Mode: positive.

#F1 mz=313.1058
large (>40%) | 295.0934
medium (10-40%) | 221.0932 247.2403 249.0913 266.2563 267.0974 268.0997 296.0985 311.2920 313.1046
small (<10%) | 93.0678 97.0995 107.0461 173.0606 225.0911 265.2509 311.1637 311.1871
Likely formula C18H16O5 ([M+H]+, ion C18H17O5+). Eluted at 3.4 min.
Peak formulas, by exact mass: m/z 93.0678 C7H9+ | m/z 221.0932 C16H13O+ | m/z 225.0911 C15H13O2+ | m/z 249.0913 C17H13O2+ | m/z 267.0974 C17H15O3+ | m/z 295.0934 C18H15O4+ | m/z 313.1046 C18H17O5+ precursor

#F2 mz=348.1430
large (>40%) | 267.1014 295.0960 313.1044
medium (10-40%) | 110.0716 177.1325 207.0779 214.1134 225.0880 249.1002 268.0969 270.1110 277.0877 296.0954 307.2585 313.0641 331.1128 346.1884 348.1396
Ion formula probably C18H22NO6+. Eluted at 3.5 min.
Peak formulas, by exact mass: m/z 207.0779 C15H11O+ | m/z 225.0880 C15H13O2+ | m/z 267.1014 C17H15O3+ | m/z 268.0969 C16H14NO3+ | m/z 270.1110 C16H16NO3+ | m/z 295.0960 C18H15O4+ | m/z 313.1044 C18H17O5+ | m/z 331.1128 C18H19O6+ | m/z 348.1396 C18H22NO6+ precursor

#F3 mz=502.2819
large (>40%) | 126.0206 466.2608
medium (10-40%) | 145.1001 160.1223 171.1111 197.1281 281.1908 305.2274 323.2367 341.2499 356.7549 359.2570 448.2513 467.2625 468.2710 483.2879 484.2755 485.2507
Ion formula probably C25H44NO7S+. Eluted at 3.5 min.
Peak formulas, by exact mass: m/z 126.0206 C2H8NO3S+ | m/z 145.1001 C11H13+ | m/z 341.2499 C20H37O2S+ | m/z 448.2513 C25H38NO4S+ | m/z 466.2608 C25H40NO5S+ | m/z 485.2507 C25H41O7S+
Structure candidates for C25H43NO7S [M+H]+, most likely first: CC(CC(=O)NCCS(=O)(=O)O)C1CCC2C3C(O)CC4CC(O)CCC4(C)C3CC(O)C12C 0.08 | CC12CCC(O)CC1CC(O)C1C2CC(O)C2(C)C(CCCC(=O)NCCS(=O)(=O)O)CCC12 0.06 | other 0.86

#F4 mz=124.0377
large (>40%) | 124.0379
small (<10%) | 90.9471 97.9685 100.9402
Ion formula C6H6NO2+; adduct and structure open. A better scan would help confirm this. Eluted at 3.5 min.

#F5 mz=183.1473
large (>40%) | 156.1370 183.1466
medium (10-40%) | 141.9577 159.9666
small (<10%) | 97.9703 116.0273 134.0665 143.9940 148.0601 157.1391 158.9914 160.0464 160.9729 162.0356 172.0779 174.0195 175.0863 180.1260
Likely formula C10H18N2O ([M+H]+, ion C10H19N2O+). A better scan would help confirm this. Eluted at 3.5 min.
Peak formulas, by exact mass: m/z 156.1370 C9H18NO+ | m/z 183.1466 C10H19N2O+ precursor

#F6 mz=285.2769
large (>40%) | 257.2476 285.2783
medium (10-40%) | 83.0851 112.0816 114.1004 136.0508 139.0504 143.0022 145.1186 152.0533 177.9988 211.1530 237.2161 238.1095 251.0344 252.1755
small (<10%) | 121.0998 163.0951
Ion formula probably C18H37O2+. Eluted at 3.5 min.

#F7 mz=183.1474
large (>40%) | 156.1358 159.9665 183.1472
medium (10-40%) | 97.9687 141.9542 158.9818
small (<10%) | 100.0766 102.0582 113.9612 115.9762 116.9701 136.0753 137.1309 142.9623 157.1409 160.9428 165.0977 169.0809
Ion formula C10H19N2O+; adduct and structure open. A better scan would help confirm this. Eluted at 3.5 min.

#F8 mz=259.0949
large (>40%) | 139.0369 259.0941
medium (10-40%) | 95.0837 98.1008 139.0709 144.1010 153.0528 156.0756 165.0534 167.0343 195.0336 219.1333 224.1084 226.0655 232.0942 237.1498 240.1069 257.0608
Ion formula probably C15H15O4+. Eluted at 3.6 min.

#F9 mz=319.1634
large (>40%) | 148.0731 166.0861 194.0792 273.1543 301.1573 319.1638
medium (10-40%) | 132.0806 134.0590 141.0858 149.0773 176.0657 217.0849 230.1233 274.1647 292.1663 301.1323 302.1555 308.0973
Likely formula C17H22N2O4 ([M+H]+, ion C17H23N2O4+). Eluted at 3.6 min.
Peak formulas, by exact mass: m/z 132.0806 C9H10N+ | m/z 134.0590 C8H8NO+ | m/z 148.0731 C9H10NO+ | m/z 166.0861 C9H12NO2+ | m/z 194.0792 C10H12NO3+ | m/z 217.0849 C13H13O3+ | m/z 319.1638 C17H23N2O4+ precursor

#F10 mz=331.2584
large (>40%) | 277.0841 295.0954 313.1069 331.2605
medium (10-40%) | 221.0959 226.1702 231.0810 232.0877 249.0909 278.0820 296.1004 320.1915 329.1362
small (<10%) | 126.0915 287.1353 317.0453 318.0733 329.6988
Fragments with one fitting formula: 126.0915 C7H12NO+. No confident formula. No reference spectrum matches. Eluted at 3.7 min.

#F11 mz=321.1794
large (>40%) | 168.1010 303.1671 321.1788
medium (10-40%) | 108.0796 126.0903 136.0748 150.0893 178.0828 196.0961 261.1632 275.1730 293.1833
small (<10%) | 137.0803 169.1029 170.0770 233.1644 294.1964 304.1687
Likely formula C17H24N2O4 ([M+H]+, ion C17H25N2O4+). Eluted at 3.8 min.
Peak formulas, by exact mass: m/z 108.0796 C7H10N+ | m/z 126.0903 C7H12NO+ | m/z 136.0748 C8H10NO+ | m/z 150.0893 C9H12NO+ | m/z 168.1010 C9H14NO2+ | m/z 196.0961 C10H14NO3+ | m/z 233.1644 C14H21N2O+ | m/z 275.1730 C16H23N2O2+ | m/z 293.1833 C16H25N2O3+ | m/z 303.1671 C17H23N2O3+ | m/z 321.1788 C17H25N2O4+ precursor

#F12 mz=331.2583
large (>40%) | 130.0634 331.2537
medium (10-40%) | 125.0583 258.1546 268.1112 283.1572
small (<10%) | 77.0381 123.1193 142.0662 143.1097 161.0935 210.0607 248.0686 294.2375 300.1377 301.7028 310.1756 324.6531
Fragments with one fitting formula: 77.0381 C6H5+. Ranked ion formulas (unconfirmed): C17H35N2O4+, score 0.13. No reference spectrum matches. Eluted at 3.9 min.

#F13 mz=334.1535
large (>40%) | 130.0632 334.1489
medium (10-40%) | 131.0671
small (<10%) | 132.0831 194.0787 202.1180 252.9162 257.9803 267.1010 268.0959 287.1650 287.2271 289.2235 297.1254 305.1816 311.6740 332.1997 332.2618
Likely formula C20H19N3O2 ([M+H]+, ion C20H20N3O2+). Eluted at 3.9 min.
Peak formulas, by exact mass: m/z 130.0632 C9H8N+ | m/z 334.1489 C20H20N3O2+ precursor

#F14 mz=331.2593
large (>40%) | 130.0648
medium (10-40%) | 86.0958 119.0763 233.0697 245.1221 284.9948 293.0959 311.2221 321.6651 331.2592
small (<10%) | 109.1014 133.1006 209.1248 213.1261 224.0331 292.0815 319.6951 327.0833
Fragments with one fitting formula: 133.1006 C10H13+, 130.0648 C9H8N+, 109.1014 C8H13+, 86.0958 C5H12N+. No confident formula. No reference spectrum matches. Eluted at 3.9 min.

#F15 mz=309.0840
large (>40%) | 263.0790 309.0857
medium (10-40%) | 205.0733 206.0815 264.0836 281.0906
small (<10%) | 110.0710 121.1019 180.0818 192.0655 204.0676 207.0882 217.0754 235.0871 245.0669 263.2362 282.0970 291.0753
[M+H]+ of C17H12N2O4, probably Flazin, O=C(O)c1cc2c([nH]c3ccccc32)c(-c2ccc(CO)o2)n1. Eluted at 3.9 min.
Peak formulas, by exact mass: m/z 205.0733 C14H9N2+ | m/z 207.0882 C14H11N2+ | m/z 217.0754 C15H9N2+ | m/z 263.0790 C16H11N2O2+ | m/z 281.0906 C16H13N2O3+ | m/z 291.0753 C17H11N2O3+ | m/z 309.0857 C17H13N2O4+ precursor
Structure candidates for C17H12N2O4 [M+H]+, most likely first: Flazin, O=C(O)c1cc2c([nH]c3ccccc32)c(-c2ccc(CO)o2)n1 0.79 | other 0.21

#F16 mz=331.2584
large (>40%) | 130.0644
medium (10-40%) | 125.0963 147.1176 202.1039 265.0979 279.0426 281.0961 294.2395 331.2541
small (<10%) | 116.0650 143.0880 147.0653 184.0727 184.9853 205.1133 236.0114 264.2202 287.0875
Fragments with one fitting formula: 130.0644 C9H8N+, 125.0963 C8H13O+. Ranked ion formulas (unconfirmed): C17H35N2O4+, score 0.15. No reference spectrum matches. Eluted at 3.9 min.

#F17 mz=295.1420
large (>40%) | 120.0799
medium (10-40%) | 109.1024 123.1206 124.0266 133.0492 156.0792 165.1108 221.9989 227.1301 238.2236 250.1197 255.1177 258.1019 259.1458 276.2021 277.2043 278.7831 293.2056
Mass differences fit CH3NO to 250.1197. Fragments with one fitting formula: 120.0799 C8H10N+. No confident formula. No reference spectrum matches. Eluted at 4.0 min.

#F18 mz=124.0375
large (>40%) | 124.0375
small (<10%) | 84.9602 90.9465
Ion formula C6H6NO2+; adduct and structure open. A better scan would help confirm this. Eluted at 4.1 min.

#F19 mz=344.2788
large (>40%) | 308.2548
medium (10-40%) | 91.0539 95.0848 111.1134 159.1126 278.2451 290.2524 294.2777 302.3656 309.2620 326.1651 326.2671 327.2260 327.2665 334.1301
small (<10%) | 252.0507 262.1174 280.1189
Ion formula probably C19H38NO4+. Eluted at 4.1 min.
Peak formulas, by exact mass: m/z 91.0539 C7H7+ | m/z 95.0848 C7H11+ | m/z 278.2451 C18H32NO+ | m/z 308.2548 C19H34NO2+ | m/z 326.2671 C19H36NO3+

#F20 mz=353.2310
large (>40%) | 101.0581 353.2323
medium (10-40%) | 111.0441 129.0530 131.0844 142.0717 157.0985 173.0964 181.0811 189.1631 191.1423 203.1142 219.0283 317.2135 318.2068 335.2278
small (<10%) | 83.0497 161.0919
Fragments with one fitting formula: 83.0497 C5H7O+. No confident formula. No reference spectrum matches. Eluted at 4.2 min.

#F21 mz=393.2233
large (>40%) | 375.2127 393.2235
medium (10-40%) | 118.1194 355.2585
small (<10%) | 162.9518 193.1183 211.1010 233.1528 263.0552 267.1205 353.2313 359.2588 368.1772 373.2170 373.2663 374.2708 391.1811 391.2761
Ion formula probably C20H34NaO6+. A better scan would help confirm this. Eluted at 4.2 min.

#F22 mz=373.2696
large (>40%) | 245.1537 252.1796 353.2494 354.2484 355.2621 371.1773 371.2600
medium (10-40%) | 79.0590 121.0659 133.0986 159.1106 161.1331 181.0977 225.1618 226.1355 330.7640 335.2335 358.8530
Ion formula C24H37O3+; adduct and structure open. A better scan would help confirm this. Eluted at 4.2 min.

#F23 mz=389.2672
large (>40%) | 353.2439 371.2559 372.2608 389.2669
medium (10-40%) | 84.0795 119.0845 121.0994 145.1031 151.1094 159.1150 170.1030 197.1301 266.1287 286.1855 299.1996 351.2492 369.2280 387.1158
Mass differences fit H2O to 371.2559, 2 H2O to 353.2439. Fragments with one fitting formula: 84.0795 C5H10N+. No confident formula. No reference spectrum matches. Eluted at 4.2 min.

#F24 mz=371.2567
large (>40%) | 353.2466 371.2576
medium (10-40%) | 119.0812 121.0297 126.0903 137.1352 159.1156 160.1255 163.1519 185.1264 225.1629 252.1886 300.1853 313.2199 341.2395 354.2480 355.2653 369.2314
Mass differences fit H2O to 353.2466. Fragments with one fitting formula: 159.1156 C12H15+. No confident formula. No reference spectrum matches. Eluted at 4.2 min.

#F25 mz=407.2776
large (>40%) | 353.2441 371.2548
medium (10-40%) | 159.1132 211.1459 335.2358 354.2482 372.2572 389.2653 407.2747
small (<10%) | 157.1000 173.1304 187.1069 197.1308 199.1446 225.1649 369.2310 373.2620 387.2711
Tentatively 3-Dehydrocholic acid, CC(CCC(=O)O)C1CCC2C3C(O)CC4CC(=O)CCC4(C)C3CC(O)C12C or a related isomer (C24H38O5, [M+H]+). Eluted at 4.3 min.
Peak formulas, by exact mass: m/z 157.1000 C12H13+ | m/z 173.1304 C13H17+ | m/z 197.1308 C15H17+ | m/z 199.1446 C15H19+ | m/z 211.1459 C16H19+ | m/z 335.2358 C24H31O+ | m/z 353.2441 C24H33O2+ | m/z 371.2548 C24H35O3+ | m/z 389.2653 C24H37O4+ | m/z 407.2747 C24H39O5+ precursor
Structure candidates for C24H38O5 [M+H]+, most likely first: 3-Dehydrocholic acid, CC(CCC(=O)O)C1CCC2C3C(O)CC4CC(=O)CCC4(C)C3CC(O)C12C 0.24 | other 0.76

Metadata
Organism or sample type: Mus musculus
Acquired on: maXis
Sample metadata: treatment: normal chow diet; method: reverse phase C18, ESI positive, maXis Impact HD; time: 11 months; material: feces; antibiotics: none; strain: C57Bl/6; genotype: wild type; health: NASH,lean, adenomas; extract: ethanol-water (9:1)
Title: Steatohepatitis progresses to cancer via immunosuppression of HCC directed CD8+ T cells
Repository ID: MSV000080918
